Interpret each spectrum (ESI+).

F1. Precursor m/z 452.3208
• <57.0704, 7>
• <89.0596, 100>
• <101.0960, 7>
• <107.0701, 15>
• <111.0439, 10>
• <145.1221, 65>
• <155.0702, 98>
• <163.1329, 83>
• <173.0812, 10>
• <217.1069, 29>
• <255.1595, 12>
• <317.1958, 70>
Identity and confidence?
Likely Bis[2-(2-butoxyethoxy)ethyl] hexandioate, CCCCOCCOCCOC(=O)CCCCC(=O)OCCOCCOCCCC (C22H42O8, [M+NH4]+). (p = 0.70). Retention time: 0.1 min.
Candidates for C22H42O8 [M+NH4]+, with the chance of each: Bis[2-(2-butoxyethoxy)ethyl] hexandioate, CCCCOCCOCCOC(=O)CCCCC(=O)OCCOCCOCCCC 0.70; bis[2-(2-butoxyethoxy)ethyl] 2-propylpropanedioate, CCCCOCCOCCOC(=O)C(CCC)C(=O)OCCOCCOCCCC 0.03; other 0.27
Peak formulas, by exact mass: 217.1069 C10H17O5+; 173.0812 C8H13O4+; 163.1329 C8H19O3+; 155.0702 C8H11O3+; 145.1221 C8H17O2+; 111.0439 C6H7O2+; 107.0701 C4H11O3+; 101.0960 C6H13O+; 89.0596 C4H9O2+; 57.0704 C4H9+

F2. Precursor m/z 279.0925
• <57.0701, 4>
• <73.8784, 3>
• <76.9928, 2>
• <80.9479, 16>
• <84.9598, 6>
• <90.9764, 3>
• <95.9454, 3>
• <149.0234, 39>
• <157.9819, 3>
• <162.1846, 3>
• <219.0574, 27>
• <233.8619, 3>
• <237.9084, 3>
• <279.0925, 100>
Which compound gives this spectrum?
Ion formula C18H16OP+; adduct and structure open. Retention time: 0.2 min.

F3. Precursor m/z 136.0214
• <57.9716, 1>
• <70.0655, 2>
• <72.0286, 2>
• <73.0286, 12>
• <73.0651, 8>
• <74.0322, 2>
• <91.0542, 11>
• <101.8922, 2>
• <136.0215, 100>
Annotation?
Unassigned. Retention time: 0.2 min.

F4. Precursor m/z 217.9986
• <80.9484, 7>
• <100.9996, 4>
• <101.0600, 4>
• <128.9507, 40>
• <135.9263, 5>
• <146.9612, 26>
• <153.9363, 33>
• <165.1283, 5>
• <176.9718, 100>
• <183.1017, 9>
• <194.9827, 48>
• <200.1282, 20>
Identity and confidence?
Likely inorganic or metal-containing ion. (p = 0.80). Retention time: 0.2 min.

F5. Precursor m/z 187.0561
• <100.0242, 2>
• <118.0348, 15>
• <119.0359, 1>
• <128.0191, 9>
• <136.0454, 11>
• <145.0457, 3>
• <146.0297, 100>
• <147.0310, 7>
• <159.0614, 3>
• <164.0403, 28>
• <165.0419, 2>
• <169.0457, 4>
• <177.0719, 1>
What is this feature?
Likely magnesium adduct ion: MgC5H11N2O4+. (p = 0.79). Retention time: 0.2 min.

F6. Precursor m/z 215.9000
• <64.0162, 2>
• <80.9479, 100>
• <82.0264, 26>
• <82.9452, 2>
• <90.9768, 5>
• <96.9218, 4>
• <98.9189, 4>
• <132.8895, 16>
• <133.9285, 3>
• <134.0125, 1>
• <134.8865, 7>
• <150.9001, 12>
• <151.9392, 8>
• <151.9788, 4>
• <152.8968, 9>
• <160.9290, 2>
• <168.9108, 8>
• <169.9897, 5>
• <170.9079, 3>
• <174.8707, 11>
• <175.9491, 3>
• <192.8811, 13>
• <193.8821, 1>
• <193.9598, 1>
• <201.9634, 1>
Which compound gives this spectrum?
Likely inorganic or metal-containing ion. (p = 0.65). Retention time: 0.3 min.

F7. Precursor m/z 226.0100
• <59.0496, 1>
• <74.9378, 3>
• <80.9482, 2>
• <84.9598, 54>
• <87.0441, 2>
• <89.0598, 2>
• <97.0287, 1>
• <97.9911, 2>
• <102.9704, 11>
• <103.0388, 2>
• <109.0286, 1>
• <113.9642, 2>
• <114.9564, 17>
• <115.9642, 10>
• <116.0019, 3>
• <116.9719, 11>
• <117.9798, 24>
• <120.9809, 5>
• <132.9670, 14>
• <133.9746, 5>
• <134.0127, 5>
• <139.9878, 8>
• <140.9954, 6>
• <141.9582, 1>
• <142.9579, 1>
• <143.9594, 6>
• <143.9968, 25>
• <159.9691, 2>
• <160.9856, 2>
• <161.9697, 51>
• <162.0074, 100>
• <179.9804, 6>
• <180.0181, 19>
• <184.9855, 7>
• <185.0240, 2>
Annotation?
Likely inorganic or metal-containing ion. (p = 0.80). Retention time: 0.5 min.

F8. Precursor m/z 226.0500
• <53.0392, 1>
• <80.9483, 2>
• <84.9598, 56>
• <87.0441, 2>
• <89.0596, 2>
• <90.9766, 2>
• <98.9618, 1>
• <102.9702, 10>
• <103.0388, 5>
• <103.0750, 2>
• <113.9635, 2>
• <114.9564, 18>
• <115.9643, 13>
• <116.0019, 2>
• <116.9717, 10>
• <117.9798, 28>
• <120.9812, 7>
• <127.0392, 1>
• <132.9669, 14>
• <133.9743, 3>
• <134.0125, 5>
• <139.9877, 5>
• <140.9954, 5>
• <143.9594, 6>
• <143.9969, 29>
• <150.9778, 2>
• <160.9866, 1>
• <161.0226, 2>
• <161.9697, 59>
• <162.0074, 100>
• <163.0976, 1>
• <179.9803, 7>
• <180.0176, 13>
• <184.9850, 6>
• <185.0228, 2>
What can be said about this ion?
Likely calcium adduct ion: CaC7H12N3O3+. (p = 0.57). Retention time: 0.6 min.

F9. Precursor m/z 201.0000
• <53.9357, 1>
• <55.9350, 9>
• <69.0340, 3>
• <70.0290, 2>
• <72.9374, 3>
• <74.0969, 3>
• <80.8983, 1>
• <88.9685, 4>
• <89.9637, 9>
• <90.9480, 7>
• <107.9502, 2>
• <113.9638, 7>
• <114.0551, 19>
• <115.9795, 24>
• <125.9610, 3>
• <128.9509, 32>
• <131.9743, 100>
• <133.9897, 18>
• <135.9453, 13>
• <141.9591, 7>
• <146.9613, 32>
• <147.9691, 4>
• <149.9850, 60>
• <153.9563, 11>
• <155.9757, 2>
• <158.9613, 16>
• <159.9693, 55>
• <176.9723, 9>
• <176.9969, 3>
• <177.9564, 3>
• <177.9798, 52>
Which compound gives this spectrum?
Likely inorganic or metal-containing ion. (p = 0.80). Retention time: 0.6 min.

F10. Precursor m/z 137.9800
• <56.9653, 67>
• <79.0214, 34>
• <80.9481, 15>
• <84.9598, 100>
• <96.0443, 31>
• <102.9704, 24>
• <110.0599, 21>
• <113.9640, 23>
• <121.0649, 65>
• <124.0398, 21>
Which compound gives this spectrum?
Unassigned. Retention time: 0.6 min.

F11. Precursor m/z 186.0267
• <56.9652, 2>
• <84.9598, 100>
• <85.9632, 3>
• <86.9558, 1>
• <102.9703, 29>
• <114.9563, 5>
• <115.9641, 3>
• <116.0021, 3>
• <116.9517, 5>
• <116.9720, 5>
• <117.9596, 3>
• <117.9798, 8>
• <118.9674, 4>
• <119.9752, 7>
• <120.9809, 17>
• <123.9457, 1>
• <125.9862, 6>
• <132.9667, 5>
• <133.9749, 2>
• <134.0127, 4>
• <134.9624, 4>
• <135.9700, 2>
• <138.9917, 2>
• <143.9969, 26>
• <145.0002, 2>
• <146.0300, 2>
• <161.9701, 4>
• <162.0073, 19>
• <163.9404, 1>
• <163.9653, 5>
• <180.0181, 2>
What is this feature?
Likely inorganic or metal-containing ion. (p = 0.80). Retention time: 0.6 min.

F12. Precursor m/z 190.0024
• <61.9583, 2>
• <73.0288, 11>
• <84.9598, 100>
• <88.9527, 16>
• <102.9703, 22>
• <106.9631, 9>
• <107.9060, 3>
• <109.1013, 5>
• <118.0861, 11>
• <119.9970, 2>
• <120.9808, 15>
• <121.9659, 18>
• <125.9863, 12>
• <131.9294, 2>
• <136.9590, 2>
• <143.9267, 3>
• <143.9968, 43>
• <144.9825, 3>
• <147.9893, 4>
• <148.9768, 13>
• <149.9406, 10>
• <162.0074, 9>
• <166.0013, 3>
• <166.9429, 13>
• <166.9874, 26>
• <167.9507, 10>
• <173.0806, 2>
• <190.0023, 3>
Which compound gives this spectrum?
Likely inorganic or metal-containing ion. (p = 0.80). Retention time: 0.8 min.

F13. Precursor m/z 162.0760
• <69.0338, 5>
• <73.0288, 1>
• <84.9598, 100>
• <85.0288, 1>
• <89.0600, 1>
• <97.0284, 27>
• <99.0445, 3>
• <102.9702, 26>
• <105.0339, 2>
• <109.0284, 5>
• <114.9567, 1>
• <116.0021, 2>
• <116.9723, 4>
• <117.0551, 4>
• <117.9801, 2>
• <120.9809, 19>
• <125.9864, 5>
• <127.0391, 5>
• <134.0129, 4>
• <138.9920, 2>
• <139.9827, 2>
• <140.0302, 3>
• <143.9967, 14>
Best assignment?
Ion formula probably C6H12NO4+. Some main peaks are unassigned, so the spectrum may be mixed. Retention time: 0.8 min.

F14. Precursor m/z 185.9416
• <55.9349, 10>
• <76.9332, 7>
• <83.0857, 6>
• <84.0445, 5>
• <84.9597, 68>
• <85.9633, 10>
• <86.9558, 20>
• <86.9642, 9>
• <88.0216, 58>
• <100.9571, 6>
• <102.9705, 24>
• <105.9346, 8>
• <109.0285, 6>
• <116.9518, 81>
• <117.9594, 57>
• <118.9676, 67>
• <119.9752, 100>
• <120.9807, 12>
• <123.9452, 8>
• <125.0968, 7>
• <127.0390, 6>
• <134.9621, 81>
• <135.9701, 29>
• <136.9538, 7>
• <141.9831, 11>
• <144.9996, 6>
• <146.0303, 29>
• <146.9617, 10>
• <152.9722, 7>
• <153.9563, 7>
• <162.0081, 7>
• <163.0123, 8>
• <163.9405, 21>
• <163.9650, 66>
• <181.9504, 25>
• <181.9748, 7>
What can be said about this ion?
Likely inorganic or metal-containing ion. (p = 0.80). Retention time: 1.0 min.

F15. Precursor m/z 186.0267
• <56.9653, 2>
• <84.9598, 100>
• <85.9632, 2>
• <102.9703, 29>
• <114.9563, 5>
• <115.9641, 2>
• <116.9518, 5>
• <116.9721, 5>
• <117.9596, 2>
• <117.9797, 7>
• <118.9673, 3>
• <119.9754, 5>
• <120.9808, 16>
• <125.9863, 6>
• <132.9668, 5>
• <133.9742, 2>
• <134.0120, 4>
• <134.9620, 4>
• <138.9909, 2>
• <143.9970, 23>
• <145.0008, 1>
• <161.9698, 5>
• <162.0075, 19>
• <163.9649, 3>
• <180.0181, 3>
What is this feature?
Likely inorganic or metal-containing ion. (p = 0.80). Retention time: 1.0 min.

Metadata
Source given for the study: environmental samples
Acquired on: Q Exactive
Preparation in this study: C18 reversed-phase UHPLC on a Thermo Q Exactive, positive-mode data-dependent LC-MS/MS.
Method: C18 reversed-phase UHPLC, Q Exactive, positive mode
Dataset: EMP 500 Metabolomics
